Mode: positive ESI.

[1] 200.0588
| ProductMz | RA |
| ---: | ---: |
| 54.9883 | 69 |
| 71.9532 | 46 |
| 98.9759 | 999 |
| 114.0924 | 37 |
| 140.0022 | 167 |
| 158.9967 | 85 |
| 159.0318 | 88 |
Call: Reads as calcium adduct ion (CaC7H14NO3+). (p = 0.58). It comes off at 17.1 min.

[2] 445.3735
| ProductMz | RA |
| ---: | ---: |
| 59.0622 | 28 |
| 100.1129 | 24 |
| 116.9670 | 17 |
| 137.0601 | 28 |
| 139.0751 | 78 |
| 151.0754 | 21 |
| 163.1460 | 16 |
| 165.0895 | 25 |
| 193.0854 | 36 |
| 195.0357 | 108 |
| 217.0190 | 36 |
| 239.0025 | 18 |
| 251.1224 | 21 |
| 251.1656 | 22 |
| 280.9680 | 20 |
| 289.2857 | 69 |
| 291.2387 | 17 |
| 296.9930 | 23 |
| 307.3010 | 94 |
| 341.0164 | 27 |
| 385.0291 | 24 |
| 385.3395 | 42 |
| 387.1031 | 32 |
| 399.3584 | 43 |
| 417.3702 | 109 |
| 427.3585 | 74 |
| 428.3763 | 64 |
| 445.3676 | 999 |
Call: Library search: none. Formula: undetermined. Small ions: 100.1129 C6H14N+. It comes off at 12.2 min.

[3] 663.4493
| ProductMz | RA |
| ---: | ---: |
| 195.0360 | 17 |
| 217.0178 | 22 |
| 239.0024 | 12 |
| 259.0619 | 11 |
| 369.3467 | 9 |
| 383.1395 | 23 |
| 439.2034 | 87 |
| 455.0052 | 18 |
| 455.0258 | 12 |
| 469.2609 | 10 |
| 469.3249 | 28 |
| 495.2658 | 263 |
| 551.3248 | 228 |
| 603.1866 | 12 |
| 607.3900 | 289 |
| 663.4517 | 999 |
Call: Likely Tris(2,4-di-tert-butylphenyl)phosphate, CC(C)(C)c1ccc(OP(=O)(Oc2ccc(C(C)(C)C)cc2C(C)(C)C)Oc2ccc(C(C)(C)C)cc2C(C)(C)C)c(C(C)(C)C)c1 or a close isomer (C42H63O4P, [M+H]+). (p = 0.73). It comes off at 12.9 min.
Peak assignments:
- m/z 383.1395 C22H24O4P+
- m/z 439.2034 C26H32O4P+
- m/z 495.2658 C30H40O4P+
- m/z 607.3900 C38H56O4P+ loss of C4H8
- m/z 663.4517 C42H64O4P+ (precursor)
Structure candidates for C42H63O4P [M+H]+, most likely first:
- Tris(2,4-di-tert-butylphenyl)phosphate, CC(C)(C)c1ccc(OP(=O)(Oc2ccc(C(C)(C)C)cc2C(C)(C)C)Oc2ccc(C(C)(C)C)cc2C(C)(C)C)c(C(C)(C)C)c1: 0.39
- tris(3,5-ditert-butylphenyl) phosphate, CC(C)(C)c1cc(OP(=O)(Oc2cc(C(C)(C)C)cc(C(C)(C)C)c2)Oc2cc(C(C)(C)C)cc(C(C)(C)C)c2)cc(C(C)(C)C)c1: 0.04
- other: 0.57

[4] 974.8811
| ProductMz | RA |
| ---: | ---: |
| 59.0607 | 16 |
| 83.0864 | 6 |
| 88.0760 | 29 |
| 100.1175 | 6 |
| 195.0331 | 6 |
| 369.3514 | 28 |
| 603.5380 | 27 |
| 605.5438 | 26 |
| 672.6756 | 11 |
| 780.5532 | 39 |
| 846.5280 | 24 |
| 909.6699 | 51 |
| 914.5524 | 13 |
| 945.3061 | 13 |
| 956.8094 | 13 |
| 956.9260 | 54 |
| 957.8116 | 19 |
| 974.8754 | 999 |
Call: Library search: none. Formula: undetermined. Small ions: 88.0760 C4H10NO+, 83.0864 C6H11+, 59.0607 C2H7N2+. It comes off at 11.0 min.

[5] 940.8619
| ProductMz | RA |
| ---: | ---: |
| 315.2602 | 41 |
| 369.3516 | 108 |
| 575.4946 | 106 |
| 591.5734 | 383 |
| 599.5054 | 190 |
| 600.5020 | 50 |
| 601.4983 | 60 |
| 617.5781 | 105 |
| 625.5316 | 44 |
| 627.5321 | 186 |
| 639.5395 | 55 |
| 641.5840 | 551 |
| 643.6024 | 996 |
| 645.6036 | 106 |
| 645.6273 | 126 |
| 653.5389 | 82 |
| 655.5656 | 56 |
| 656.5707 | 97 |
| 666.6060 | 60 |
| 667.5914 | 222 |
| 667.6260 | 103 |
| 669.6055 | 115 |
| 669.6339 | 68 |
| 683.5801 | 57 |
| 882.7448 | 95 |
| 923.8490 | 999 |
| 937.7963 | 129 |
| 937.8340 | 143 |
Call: Ion formula probably C61H114NO5+. (p = 0.83). It comes off at 11.2 min.
Peak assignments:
- m/z 369.3516 C27H45+
- m/z 575.4946 C36H65NO4+•
- m/z 591.5734 C39H75O3+
- m/z 599.5054 C39H67O4+
- m/z 600.5020 C38H66NO4+
- m/z 617.5781 C40H75NO3+•
- m/z 627.5321 C41H71O4+
- m/z 641.5840 C43H77O3+
- m/z 643.6024 C43H79O3+
- m/z 645.6036 C42H79NO3+•
- m/z 655.5656 C43H75O4+
- m/z 666.6060 C41H80NO5+
- m/z 667.5914 C44H77NO3+•
- m/z 667.6260 C42H83O5+
- m/z 669.6055 C44H79NO3+•
- m/z 923.8490 C61H111O5+ loss of NH3

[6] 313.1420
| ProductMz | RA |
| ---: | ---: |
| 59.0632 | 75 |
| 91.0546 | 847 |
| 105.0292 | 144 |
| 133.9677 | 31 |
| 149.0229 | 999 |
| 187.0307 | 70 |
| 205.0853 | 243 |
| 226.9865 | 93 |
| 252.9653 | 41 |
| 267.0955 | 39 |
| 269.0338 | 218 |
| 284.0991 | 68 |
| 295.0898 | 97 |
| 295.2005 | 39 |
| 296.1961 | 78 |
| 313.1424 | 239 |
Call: Ion formula probably C19H21O4+. This spectrum alone may not be enough to confirm it. (p = 0.55). It comes off at 14.8 min.
Peak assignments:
- m/z 91.0546 C7H7+
- m/z 149.0229 C8H5O3+
- m/z 205.0853 C12H13O3+
- m/z 313.1424 C19H21O4+ (precursor)
Structure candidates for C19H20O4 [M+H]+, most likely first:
- Benzyl butyl phthalate, CCCCOC(=O)c1ccccc1C(=O)OCc1ccccc1: 0.40
- other: 0.60

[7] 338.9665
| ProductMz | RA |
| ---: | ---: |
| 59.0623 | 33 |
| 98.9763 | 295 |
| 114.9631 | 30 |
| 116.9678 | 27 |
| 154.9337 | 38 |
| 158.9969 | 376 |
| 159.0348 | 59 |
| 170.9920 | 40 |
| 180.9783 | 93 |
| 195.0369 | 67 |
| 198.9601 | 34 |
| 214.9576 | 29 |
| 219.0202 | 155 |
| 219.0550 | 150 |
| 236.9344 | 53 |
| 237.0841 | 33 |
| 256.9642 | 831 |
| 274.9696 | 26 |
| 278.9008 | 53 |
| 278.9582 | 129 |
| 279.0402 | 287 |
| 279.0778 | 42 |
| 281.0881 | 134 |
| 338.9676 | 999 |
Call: Reads as inorganic or metal-containing ion. (p = 0.80). It comes off at 16.6 min.

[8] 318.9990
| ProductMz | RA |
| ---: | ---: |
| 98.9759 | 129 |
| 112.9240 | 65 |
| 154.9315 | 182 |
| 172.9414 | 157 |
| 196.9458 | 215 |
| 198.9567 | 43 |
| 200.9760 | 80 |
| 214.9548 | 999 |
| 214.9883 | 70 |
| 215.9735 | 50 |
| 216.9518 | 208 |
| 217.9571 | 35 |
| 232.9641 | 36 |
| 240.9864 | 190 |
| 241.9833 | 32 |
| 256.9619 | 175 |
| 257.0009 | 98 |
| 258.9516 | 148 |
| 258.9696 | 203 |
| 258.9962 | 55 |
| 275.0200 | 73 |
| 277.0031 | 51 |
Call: Reads as inorganic or metal-containing ion. This scan alone may not settle the call. (p = 0.69). It comes off at 18.5 min.

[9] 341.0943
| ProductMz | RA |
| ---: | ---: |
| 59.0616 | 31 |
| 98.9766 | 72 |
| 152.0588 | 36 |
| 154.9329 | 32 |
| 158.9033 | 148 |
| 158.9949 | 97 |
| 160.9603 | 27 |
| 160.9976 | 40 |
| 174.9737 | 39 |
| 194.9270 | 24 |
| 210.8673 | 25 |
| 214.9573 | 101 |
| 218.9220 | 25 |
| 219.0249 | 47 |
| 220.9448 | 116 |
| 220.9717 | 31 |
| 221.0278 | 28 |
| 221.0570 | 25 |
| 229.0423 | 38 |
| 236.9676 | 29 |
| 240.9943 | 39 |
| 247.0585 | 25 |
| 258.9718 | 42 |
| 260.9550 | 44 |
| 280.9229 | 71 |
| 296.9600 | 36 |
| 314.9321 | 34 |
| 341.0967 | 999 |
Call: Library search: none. Formula: undetermined. Small ions: 59.0616 C2H7N2+. It comes off at 18.0 min.

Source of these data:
Organism or sample type: Homo sapiens
Sample: method: QTOF positive mode; treatment: electroconvulsive therapy; clinical group: treatment-resistant depression; time: about 3 weeks, before tenth ECT; material: blood plasma
Title: Metabolomics Workbench ST000775 - GNPS - Michigan Biomarkers for Refractory Depression (Bluebird) metabolomics pilot study
Tags: Metabolomics Workbench, ST000775, MS analysis
MassIVE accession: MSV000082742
